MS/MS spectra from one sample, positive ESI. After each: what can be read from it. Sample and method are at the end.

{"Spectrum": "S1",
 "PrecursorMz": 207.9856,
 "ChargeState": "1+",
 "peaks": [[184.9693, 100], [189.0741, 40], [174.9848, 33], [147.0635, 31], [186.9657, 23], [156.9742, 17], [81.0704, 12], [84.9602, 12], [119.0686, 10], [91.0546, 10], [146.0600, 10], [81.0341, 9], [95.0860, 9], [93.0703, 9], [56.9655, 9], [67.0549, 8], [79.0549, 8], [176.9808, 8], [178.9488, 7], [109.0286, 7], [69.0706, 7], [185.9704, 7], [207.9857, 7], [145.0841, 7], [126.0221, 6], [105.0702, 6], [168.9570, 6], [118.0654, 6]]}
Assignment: No confident match or formula. Observed at 47 s.

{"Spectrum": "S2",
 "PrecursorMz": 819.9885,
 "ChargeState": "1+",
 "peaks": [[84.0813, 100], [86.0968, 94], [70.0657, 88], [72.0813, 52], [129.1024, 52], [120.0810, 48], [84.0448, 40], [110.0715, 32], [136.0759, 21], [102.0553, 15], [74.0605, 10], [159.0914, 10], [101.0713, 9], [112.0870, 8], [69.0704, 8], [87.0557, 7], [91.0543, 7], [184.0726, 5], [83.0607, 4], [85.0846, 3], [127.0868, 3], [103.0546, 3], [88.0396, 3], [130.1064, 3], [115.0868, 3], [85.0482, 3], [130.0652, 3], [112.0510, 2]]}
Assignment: Low-mass fragments fit 136.0759 C8H10NO+, 129.1024 C6H13N2O+, 120.0810 C8H10N+, 112.0870 C5H10N3+, 110.0715 C5H8N3+, 102.0553 C4H8NO2+, 101.0713 C4H9N2O+, 91.0543 C7H7+, 87.0557 C3H7N2O+, 86.0968 C5H12N+, 84.0813 C5H10N+, 84.0448 C4H6NO+, 74.0605 C3H8NO+, 72.0813 C4H10N+, 70.0657 C4H8N+, 69.0704 C5H9+. Observed at 364 s.

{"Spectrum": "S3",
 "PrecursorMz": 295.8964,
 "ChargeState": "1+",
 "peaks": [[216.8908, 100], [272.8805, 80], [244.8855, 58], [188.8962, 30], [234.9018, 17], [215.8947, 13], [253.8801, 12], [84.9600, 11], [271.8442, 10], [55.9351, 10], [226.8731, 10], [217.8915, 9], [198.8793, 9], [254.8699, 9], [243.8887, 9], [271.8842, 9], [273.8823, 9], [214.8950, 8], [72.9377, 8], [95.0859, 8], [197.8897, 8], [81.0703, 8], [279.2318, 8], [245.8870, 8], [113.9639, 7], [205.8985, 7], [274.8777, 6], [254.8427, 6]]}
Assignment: Reads as inorganic or metal-containing ion. (p = 0.80). Observed at 406 s.

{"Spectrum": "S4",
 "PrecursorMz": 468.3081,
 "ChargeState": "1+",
 "peaks": [[327.2888, 100], [184.0734, 87, "C5H15NO4P+"], [85.0289, 56, "C4H5O2+"], [86.0969, 44, "C5H12N+"], [57.0706, 31, "C4H9+"], [62.0607, 27, "C2H8NO+"], [125.0000, 26, "C2H6O4P+"], [104.1073, 25, "C5H14NO+"], [71.0862, 21, "C5H11+"], [95.0859, 19, "C7H11+"], [328.2922, 18], [81.0704, 17, "C6H9+"], [67.0549, 15, "C5H7+"], [60.0815, 15, "C3H10N+"], [98.9846, 14, "H4O4P+"], [69.0705, 12, "C5H9+"], [296.2954, 12, "C19H38NO+"], [85.1016, 12, "C6H13+"], [137.0457, 10], [55.0549, 9, "C4H7+"], [84.0813, 9, "C5H10N+"], [83.0860, 9, "C6H11+"], [57.0343, 9, "C3H5O+"], [109.1015, 8, "C8H13+"], [155.0102, 8, "C3H8O5P+"], [91.0546, 7, "C7H7+"], [313.2735, 7, "C19H37O3+"], [407.2537, 7]]}
Assignment: Composition C22H47NO7P+; not identified further. Likely class: Glycerophospholipids. (p = 0.99). Observed at 176 s.

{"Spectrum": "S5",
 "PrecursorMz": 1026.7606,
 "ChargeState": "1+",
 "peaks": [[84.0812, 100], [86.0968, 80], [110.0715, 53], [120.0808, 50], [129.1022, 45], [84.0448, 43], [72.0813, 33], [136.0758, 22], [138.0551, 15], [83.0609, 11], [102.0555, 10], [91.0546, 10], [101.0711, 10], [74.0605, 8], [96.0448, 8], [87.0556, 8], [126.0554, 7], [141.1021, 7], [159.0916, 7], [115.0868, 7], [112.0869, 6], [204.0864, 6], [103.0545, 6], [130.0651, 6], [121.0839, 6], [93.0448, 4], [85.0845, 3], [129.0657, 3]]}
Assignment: Low-mass fragments fit 159.0916 C10H11N2+, 130.0651 C9H8N+, 126.0554 C6H8NO2+, 120.0808 C8H10N+, 115.0868 C5H11N2O+, 112.0869 C5H10N3+, 110.0715 C5H8N3+, 103.0545 C8H7+, 102.0555 C4H8NO2+, 101.0711 C4H9N2O+, 96.0448 C5H6NO+, 91.0546 C7H7+, 87.0556 C3H7N2O+, 86.0968 C5H12N+, 84.0812 C5H10N+, 84.0448 C4H6NO+, 83.0609 C4H7N2+, 74.0605 C3H8NO+, 72.0813 C4H10N+. Observed at 364 s.

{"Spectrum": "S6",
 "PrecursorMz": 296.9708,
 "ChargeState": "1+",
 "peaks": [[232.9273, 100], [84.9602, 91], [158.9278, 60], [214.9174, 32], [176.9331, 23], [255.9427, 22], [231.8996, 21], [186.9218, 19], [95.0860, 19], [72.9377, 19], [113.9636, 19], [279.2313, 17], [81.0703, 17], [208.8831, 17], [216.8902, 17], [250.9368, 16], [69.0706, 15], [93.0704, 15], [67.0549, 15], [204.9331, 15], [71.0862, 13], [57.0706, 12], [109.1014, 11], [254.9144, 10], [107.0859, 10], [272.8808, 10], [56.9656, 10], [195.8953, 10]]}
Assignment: Reads as inorganic or metal-containing ion. (p = 0.80). Observed at 360 s.

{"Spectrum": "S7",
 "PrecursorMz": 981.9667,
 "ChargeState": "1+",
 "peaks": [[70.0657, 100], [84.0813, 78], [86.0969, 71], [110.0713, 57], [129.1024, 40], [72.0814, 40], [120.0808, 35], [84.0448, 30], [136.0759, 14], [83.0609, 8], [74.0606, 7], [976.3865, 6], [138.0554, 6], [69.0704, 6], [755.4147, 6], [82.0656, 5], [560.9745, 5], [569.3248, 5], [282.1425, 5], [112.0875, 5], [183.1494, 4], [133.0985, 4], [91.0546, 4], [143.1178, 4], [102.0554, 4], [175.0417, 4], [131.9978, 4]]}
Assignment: Low-mass fragments fit 138.0554 C7H8NO2+, 136.0759 C8H10NO+, 129.1024 C6H13N2O+, 120.0808 C8H10N+, 110.0713 C5H8N3+, 86.0969 C5H12N+, 84.0813 C5H10N+, 84.0448 C4H6NO+, 83.0609 C4H7N2+, 82.0656 C5H8N+, 74.0606 C3H8NO+, 72.0814 C4H10N+, 70.0657 C4H8N+, 69.0704 C5H9+. Observed at 371 s.

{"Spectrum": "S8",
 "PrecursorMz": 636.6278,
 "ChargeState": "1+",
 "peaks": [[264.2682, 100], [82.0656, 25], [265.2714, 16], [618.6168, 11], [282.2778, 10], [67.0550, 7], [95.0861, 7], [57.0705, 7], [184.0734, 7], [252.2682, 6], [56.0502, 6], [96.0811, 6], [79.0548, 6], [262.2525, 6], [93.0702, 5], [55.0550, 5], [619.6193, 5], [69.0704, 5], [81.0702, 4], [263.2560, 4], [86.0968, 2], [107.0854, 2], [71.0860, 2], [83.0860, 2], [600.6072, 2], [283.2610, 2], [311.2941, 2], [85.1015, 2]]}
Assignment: Composition C41H82NO3+; not identified further. Observed at 299 s.

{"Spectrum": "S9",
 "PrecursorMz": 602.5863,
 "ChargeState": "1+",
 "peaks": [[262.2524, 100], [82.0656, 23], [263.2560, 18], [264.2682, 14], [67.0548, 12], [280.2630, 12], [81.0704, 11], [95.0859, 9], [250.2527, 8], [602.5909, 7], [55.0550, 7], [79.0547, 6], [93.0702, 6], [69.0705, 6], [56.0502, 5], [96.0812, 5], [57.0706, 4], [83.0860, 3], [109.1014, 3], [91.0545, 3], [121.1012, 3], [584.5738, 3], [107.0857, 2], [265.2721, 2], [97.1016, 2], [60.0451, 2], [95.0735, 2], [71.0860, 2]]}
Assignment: Composition C40H76NO2+; not identified further. Observed at 271 s.

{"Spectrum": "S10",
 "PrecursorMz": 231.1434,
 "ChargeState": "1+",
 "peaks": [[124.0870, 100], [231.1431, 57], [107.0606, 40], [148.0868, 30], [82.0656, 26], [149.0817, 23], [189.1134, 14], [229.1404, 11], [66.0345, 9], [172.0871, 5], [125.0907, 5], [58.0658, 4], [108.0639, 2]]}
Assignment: Tentatively Cc1cc(Nc2cc(C)nc(C)n2)nc(C)n1 (C12H15N5, [M+H]+). Likely class: Diazines. The selected precursor is its M+1 isotope peak. (p = 0.54). Observed at 337 s.

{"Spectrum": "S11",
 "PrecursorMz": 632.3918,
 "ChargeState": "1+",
 "peaks": [[184.0734, 100, "C5H15NO4P+"], [86.0969, 36, "C5H12N+"], [124.9999, 22, "C2H6O4P+"], [492.3766, 8], [104.1073, 8, "C5H14NO+"], [60.0815, 7, "C3H10N+"], [109.0651, 6, "C7H9O+"], [79.0548, 4, "C6H7+"], [93.0703, 4, "C7H9+"], [81.0705, 4, "C6H9+"], [57.0706, 4], [185.0770, 4], [341.3047, 4], [98.9845, 4], [71.0736, 4], [493.3908, 3], [91.0547, 3], [67.0549, 3], [71.0861, 3], [491.3731, 3], [95.0859, 3], [85.1017, 2], [85.0289, 2], [475.3805, 1], [109.1014, 1], [135.0806, 1], [110.0680, 1], [87.1002, 1]]}
Assignment: Best ion formula, uncertain: C32H59NO9P+. Observed at 184 s.

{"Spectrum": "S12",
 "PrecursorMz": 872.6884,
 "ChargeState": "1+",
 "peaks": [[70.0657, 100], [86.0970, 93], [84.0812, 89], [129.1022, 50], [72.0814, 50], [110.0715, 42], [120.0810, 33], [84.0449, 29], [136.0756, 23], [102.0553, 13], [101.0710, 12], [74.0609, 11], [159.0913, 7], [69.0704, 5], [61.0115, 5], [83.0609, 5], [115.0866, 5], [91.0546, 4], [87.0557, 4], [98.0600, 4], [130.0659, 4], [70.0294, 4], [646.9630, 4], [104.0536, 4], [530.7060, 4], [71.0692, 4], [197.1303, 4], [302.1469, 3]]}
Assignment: Low-mass fragments fit 120.0810 C8H10N+, 110.0715 C5H8N3+, 102.0553 C4H8NO2+, 101.0710 C4H9N2O+, 86.0970 C5H12N+, 84.0812 C5H10N+, 84.0449 C4H6NO+, 74.0609 C3H8NO+, 72.0814 C4H10N+, 70.0657 C4H8N+, 69.0704 C5H9+. Observed at 369 s.

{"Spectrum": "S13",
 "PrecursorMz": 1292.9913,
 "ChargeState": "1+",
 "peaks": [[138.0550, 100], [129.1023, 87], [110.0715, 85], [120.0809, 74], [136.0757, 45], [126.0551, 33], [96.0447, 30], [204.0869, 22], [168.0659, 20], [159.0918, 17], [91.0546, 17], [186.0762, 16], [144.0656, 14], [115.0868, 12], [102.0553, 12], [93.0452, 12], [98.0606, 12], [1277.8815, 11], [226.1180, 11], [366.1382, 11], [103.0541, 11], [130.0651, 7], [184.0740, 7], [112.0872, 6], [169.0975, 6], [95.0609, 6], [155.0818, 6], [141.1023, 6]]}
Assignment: Low-mass fragments fit 169.0975 C8H13N2O2+, 168.0659 C8H10NO3+, 159.0918 C10H11N2+, 155.0818 C7H11N2O2+, 144.0656 C6H10NO3+, 130.0651 C9H8N+, 120.0809 C8H10N+, 115.0868 C5H11N2O+, 112.0872 C5H10N3+, 110.0715 C5H8N3+, 103.0541 C8H7+, 102.0553 C4H8NO2+, 98.0606 C5H8NO+, 96.0447 C5H6NO+, 95.0609 C5H7N2+, 93.0452 C5H5N2+, 91.0546 C7H7+. Observed at 357 s.

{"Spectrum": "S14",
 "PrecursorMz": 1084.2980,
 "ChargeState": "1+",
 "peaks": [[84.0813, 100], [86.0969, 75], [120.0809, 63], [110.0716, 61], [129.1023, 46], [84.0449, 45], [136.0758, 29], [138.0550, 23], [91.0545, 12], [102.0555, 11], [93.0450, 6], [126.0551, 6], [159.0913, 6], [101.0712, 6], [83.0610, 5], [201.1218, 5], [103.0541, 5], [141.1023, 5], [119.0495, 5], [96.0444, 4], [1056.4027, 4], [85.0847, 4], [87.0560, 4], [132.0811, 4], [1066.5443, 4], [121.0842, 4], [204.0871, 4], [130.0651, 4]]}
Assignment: Low-mass fragments fit 126.0551 C6H8NO2+, 120.0809 C8H10N+, 110.0716 C5H8N3+, 102.0555 C4H8NO2+, 101.0712 C4H9N2O+, 93.0450 C5H5N2+, 91.0545 C7H7+, 86.0969 C5H12N+, 84.0813 C5H10N+, 84.0449 C4H6NO+, 83.0610 C4H7N2+. Observed at 368 s.

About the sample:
Organism: Mus musculus
Mass spectrometer: Q Exactive
Preparation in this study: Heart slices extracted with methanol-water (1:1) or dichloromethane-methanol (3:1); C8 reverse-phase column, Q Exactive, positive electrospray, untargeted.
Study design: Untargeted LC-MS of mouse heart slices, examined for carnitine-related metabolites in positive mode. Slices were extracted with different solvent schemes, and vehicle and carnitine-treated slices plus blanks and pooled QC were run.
Method: C8 column, positive mode, Q Exactive
Latitude and longitude as deposited: 35.19 N, 97.44 W
Extract: methanol-water (1:1)
Material: heart slices
Data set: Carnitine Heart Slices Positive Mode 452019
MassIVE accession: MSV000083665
